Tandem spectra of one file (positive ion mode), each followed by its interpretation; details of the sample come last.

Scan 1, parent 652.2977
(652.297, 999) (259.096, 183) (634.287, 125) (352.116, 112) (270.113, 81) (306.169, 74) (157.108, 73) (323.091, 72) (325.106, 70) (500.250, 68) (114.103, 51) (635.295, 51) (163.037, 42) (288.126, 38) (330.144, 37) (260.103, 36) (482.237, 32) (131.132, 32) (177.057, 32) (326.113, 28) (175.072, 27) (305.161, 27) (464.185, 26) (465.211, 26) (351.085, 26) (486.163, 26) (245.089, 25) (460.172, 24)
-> Precursor loses H2O to 634.287. By mass alone: 157.108 C6H13N4O+, 114.103 C5H12N3+. Formula: undetermined. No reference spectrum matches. Retention 3.5 min.

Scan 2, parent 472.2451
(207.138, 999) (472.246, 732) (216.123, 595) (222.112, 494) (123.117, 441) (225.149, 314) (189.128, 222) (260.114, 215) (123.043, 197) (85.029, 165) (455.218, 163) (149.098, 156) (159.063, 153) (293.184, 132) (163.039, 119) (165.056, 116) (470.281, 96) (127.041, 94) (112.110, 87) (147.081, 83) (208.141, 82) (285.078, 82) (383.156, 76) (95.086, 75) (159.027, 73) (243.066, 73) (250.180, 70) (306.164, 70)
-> Best ion formula, uncertain: C25H34N3O6+. (p = 0.80). Retention 3.6 min.
Fragment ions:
- 472.246: C25H34N3O6+ (precursor)
- 455.218: C25H31N2O6+
- 250.180: C15H24NO2+
- 243.066: C14H11O4+
- 225.149: C13H21O3+
- 222.112: C12H16NO3+
- 216.123: C10H18NO4+
- 207.138: C13H19O2+
- 189.128: C13H17O+
- 163.039: C9H7O3+
- 147.081: C10H11O+
- 123.117: C9H15+
- 95.086: C7H11+
Candidates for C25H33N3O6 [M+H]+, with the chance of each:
- O=C(C=Cc1ccc(O)c(O)c1)NCCCCNCCCNC(=O)CCc1ccc(O)c(O)c1, p=15%
- O=C(C=Cc1ccc(O)c(O)c1)NCCCNCCCCNC(=O)CCc1ccc(O)c(O)c1, p=7%
- other, p=78%

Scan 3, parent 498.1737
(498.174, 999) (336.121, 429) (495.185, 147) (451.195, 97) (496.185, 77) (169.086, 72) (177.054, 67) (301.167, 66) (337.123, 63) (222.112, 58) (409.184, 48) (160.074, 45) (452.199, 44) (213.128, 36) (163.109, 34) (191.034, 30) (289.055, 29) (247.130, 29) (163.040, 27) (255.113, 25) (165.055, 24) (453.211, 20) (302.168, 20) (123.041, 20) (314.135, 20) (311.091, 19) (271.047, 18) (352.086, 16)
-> Tentatively N-feruloyl tyramine-4-O-glucoside, COc1cc(C=CC(=O)NCCc2ccc(OC3OC(CO)C(O)C(O)C3O)cc2)ccc1O or a related isomer (C24H29NO9, [M+Na]+). Likely class: Organooxygen compounds. (p = 0.52). Retention 3.7 min.
Fragment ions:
- 498.174: C24H29NNaO9+ (precursor)
- 336.121: C18H19NNaO4+
- 311.091: C18H15O5+
- 301.167: C18H23NO3+•
- 289.055: C11H13O9+
- 247.130: C13H20NaO3+
- 222.112: C12H16NO3+
- 213.128: C15H17O+
- 191.034: C10H7O4+
- 169.086: C9H13O3+
- 165.055: C9H9O3+
- 163.109: C9H16NaO+
- 163.040: C9H7O3+
- 160.074: C8H11NNaO+
Candidates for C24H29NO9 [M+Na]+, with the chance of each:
- N-feruloyl tyramine-4-O-glucoside, COc1cc(C=CC(=O)NCCc2ccc(OC3OC(CO)C(O)C(O)C3O)cc2)ccc1O, p=27%
- COc1cc(C=CC(=O)NCCc2ccc(O)cc2)ccc1OC1OC(CO)C(O)C(O)C1O, p=5%
- COc1cc(CCNC(=O)C=Cc2ccc(OC3OC(CO)C(O)C(O)C3O)cc2)ccc1O, p=4%
- other, p=64%

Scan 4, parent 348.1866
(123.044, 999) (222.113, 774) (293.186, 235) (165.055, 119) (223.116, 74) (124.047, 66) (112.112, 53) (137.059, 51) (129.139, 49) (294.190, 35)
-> By mass alone: 123.044 C7H7O2+, 112.112 C7H14N+. Formula: undetermined. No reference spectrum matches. Retention 3.7 min.

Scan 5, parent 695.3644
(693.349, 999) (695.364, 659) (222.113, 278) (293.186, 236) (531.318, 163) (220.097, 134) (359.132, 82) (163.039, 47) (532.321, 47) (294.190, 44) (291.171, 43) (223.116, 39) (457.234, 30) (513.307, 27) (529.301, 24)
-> Ion C37H51N4O9+, likely [M+H]+ of C37H50N4O9; structure open. Retention 3.8 min.

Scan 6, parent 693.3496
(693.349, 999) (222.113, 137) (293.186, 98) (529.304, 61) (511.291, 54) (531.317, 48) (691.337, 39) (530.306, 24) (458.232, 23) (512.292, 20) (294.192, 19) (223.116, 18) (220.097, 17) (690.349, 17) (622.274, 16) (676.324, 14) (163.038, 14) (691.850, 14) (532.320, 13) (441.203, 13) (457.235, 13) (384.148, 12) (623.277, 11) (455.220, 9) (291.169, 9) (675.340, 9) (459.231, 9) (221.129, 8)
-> [M+H]+ of C37H48N4O9, probably O=C(C=Cc1ccc(O)c(O)c1)NCCCN(CCCCNCCCNC(=O)CCc1ccc(O)c(O)c1)C(=O)CCc1ccc(O)c(O)c1. (p = 0.70). Retention 3.8 min.
Fragment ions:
- 693.349: C37H49N4O9+ (precursor)
- 676.324: C37H46N3O9+
- 675.340: C37H47N4O8+
- 622.274: C33H40N3O9+
- 531.317: C28H43N4O6+
- 441.203: C24H29N2O6+
- 293.186: C16H25N2O3+ from *CCCCNCCCNC(=O)CCc1ccc(O)c(O)c1
- 291.169: C16H23N2O3+
- 222.113: C12H16NO3+
- 221.129: C12H17N2O2+
- 220.097: C12H14NO3+
- 163.038: C7H5N3O2+•
Candidates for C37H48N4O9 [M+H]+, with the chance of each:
- O=C(C=Cc1ccc(O)c(O)c1)NCCCN(CCCCNCCCNC(=O)CCc1ccc(O)c(O)c1)C(=O)CCc1ccc(O)c(O)c1, p=70%
- other, p=30%

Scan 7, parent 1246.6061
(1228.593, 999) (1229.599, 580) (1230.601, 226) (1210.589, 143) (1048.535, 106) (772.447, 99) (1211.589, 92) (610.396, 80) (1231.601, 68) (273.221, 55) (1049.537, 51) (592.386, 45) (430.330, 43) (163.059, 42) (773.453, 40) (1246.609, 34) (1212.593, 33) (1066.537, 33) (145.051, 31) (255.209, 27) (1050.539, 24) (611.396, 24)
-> Best ion formula, uncertain: C56H96NO29+. Another ion of the same compound would help confirm this. (p = 0.58). Retention 3.8 min.
Fragment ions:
- 1246.609: C56H96NO29+ (precursor)
- 1228.593: C56H94NO28+
- 1210.589: C56H92NO27+
- 772.447: C39H66NO14+
- 273.221: C19H29O+

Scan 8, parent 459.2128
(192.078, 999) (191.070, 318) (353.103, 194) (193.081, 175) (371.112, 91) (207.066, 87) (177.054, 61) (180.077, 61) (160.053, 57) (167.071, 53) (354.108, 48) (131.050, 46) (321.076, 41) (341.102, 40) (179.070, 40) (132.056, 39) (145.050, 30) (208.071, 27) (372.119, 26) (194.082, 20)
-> Best ion formula, uncertain: C24H31N2O7+. (p = 0.69). Retention 3.9 min.
Fragment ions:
- 371.112: C20H19O7+
- 341.102: C19H17O6+
- 207.066: C11H11O4+
- 192.078: C11H12O3+•
- 191.070: C11H11O3+
- 177.054: C10H9O3+
- 167.071: C9H11O3+
- 131.050: C9H7O+

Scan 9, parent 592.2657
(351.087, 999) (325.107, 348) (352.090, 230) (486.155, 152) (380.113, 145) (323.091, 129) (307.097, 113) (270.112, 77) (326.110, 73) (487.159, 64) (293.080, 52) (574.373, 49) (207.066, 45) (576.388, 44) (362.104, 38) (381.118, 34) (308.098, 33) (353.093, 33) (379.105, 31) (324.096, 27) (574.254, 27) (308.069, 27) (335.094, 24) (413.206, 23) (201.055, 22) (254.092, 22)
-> Ion C32H38N3O8+, likely [M+H]+ of C32H37N3O8; structure open. (p = 0.86). Retention 3.9 min.
Fragment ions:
- 380.113: C21H18NO6+
- 351.087: C20H15O6+
- 325.107: C19H17O5+
- 323.091: C19H15O5+
- 307.097: C19H15O4+
- 270.112: C16H16NO3+
Candidates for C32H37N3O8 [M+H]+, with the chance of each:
- COc1cc(C2Oc3c(OC)cc(C=CC(=O)NCCCCN)cc3C2C(=O)NCC(O)c2ccc(O)cc2)ccc1O (in silico), p=13%
- other, p=87%

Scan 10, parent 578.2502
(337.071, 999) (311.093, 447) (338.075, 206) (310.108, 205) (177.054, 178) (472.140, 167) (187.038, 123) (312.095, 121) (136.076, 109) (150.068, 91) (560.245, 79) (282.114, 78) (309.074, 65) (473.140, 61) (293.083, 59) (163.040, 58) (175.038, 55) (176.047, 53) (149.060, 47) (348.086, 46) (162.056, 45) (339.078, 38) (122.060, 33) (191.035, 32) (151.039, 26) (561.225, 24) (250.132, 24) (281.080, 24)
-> Ion C31H36N3O8+, likely [M+H]+ of C31H35N3O8; structure open. (p = 0.73). Retention 3.9 min.
Fragment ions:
- 348.086: C20H14NO5+
- 337.071: C19H13O6+
- 311.093: C21H13NO2+•
- 310.108: C18H16NO4+
- 187.038: C11H7O3+
- 177.054: C10H9O3+
- 175.038: C10H7O3+
- 163.040: C9H7O3+
- 149.060: C9H9O2+
- 136.076: C8H10NO+

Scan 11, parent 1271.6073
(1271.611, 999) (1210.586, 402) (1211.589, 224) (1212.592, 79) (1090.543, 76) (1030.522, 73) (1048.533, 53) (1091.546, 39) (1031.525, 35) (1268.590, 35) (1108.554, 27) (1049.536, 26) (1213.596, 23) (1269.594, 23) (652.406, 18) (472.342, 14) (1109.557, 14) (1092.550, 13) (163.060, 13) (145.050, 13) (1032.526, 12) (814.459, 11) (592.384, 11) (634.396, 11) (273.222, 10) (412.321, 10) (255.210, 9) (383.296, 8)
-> Ion C58H96NO29+, likely [M+H]+ of C58H95NO29; structure open. The selected precursor is its M+1 isotope peak. (p = 0.82). Retention 4.0 min.

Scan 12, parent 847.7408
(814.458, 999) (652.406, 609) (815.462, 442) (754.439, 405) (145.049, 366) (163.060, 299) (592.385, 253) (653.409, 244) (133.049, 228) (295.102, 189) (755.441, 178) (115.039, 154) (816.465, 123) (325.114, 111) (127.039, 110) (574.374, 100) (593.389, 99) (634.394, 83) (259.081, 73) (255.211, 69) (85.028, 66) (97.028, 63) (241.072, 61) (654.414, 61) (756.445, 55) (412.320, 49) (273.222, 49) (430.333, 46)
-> By mass alone: 163.060 C6H11O5+, 127.039 C6H7O3+, 115.039 C5H7O3+, 97.028 C5H5O2+, 85.028 C4H5O2+. Formula: undetermined. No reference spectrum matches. Retention 4.0 min.

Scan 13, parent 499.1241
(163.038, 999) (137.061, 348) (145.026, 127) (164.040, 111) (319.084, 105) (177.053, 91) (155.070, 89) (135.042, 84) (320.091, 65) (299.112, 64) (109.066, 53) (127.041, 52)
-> Tentatively Isochlorogenic acid A, O=C(C=Cc1ccc(O)c(O)c1)OC1CC(O)(C(=O)O)CC(OC(=O)C=Cc2ccc(O)c(O)c2)C1O or a related isomer (C25H24O12, [M+H-H2O]+). Another ion of the same compound would help confirm this. (p = 0.54). Retention 4.1 min.
Fragment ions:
- 163.038: C9H7O3+
- 155.070: C8H11O3+
- 137.061: C8H9O2+

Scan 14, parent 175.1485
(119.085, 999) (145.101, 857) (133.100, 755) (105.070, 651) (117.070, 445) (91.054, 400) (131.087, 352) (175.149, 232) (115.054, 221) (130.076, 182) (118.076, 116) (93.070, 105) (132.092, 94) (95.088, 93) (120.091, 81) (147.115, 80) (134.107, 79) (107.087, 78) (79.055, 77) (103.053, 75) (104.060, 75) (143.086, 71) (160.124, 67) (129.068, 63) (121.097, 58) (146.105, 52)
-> Best ion formula, uncertain: C13H19+. This spectrum alone may not be enough to confirm it. (p = 0.72). Retention 4.2 min.
Fragment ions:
- 175.149: C13H19+ (precursor)
- 145.101: C11H13+
- 133.100: C10H13+
- 119.085: C9H11+
- 117.070: C9H9+
- 105.070: C8H9+
- 103.053: C8H7+
- 93.070: C7H9+
- 91.054: C7H7+
- 79.055: C6H7+

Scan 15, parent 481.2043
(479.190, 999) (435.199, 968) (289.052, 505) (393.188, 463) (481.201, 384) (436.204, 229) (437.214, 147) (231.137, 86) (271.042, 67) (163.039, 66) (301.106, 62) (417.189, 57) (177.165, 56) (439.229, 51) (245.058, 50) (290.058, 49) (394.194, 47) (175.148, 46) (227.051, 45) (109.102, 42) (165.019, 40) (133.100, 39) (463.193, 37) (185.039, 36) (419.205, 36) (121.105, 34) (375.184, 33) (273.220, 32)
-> Precursor loses CO2 to 437.214, CH2O2 to 435.199. Formula: undetermined. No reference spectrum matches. Retention 4.2 min.

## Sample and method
Source given for the study: food metagenome
MS platform: maXis
Study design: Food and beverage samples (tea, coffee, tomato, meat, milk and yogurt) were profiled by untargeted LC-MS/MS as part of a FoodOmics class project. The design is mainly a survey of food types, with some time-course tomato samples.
This injection: extract: ethanol; material: tomato; method: C18 reversed-phase UHPLC, maXis Impact, positive mode
Study: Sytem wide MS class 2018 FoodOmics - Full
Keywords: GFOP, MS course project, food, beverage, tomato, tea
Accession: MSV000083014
